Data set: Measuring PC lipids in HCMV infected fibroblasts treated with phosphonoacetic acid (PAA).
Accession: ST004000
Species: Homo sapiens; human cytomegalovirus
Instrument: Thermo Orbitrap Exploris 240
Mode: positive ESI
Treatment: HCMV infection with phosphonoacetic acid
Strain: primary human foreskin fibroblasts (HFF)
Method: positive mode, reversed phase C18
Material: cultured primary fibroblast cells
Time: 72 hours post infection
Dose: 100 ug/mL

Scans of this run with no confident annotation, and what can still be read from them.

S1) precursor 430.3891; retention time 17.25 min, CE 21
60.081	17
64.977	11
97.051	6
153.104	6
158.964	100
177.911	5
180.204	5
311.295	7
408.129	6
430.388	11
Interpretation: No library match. Formula: undetermined. The spectrum may be mixed.

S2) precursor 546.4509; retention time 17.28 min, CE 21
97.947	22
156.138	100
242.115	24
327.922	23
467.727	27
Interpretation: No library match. Formula candidates: C34H60NO4+ 0.35.

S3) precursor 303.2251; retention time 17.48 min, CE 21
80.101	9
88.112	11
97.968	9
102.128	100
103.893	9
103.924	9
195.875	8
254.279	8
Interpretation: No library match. Formula: undetermined.

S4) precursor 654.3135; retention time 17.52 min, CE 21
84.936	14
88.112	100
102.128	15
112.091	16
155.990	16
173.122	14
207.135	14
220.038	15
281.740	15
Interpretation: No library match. Formula: undetermined. The spectrum may be mixed.

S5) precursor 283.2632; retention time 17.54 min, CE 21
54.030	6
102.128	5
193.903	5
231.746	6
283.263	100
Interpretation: Ion formula probably C18H35O2+.

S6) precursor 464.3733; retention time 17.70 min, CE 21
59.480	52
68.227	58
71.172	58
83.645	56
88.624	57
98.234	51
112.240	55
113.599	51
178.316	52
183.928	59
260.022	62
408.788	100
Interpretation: Ion formula probably C28H50NO4+. Some main peaks are unassigned, so the spectrum may be mixed.

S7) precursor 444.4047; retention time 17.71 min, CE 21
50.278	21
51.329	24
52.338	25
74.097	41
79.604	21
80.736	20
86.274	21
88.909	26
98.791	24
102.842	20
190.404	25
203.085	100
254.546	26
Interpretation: Ion formula probably C26H54NO4+. Some main peaks are unassigned, so the spectrum may be mixed.

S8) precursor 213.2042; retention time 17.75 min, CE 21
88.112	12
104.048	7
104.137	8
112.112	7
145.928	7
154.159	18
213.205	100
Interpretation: The ion is C13H26NO+. The selected precursor is its M+1 isotope peak. Confidence 0.97.

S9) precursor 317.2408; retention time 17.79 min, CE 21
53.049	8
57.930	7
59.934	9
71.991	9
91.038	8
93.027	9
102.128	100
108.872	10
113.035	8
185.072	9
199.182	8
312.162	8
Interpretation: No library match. Formula: undetermined.

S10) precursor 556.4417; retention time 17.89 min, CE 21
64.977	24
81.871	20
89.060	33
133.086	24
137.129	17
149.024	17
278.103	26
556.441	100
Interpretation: [M+NH4]+ of C28H58O9; a weak lead is Octaethylene glycol monododecyl ether, CCCCCCCCCCCCOCCOCCOCCOCCOCCOCCOCCOCCO or something close to it.

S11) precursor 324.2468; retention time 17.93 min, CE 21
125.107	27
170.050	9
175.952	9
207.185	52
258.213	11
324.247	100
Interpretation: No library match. Formula candidates: C18H34N3S+ 0.42.

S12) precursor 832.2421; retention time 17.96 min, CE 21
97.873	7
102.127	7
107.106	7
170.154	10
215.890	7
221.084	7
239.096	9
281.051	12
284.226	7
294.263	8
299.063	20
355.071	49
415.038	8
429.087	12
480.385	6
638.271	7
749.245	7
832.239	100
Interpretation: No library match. Formula: undetermined.

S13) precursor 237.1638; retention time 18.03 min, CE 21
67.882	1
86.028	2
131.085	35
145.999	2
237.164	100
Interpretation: Ion formula probably C18H21+. Confidence 0.71.
Annotated peaks: 237.164 C18H21+ precursor | 131.085 C10H11+

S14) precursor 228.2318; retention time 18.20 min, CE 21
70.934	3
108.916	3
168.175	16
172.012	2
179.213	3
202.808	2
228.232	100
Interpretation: The ion is C14H30NO+. This scan alone may not settle the call. Confidence 0.95.
Annotated peaks: 228.232 C14H30NO+ precursor | 168.175 C11H22N+ loss of C3H8O

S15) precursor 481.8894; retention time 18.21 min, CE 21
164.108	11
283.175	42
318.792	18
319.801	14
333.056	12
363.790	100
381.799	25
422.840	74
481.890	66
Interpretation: Reads as inorganic or metal-containing ion. Confidence 0.80. The spectrum may be mixed.
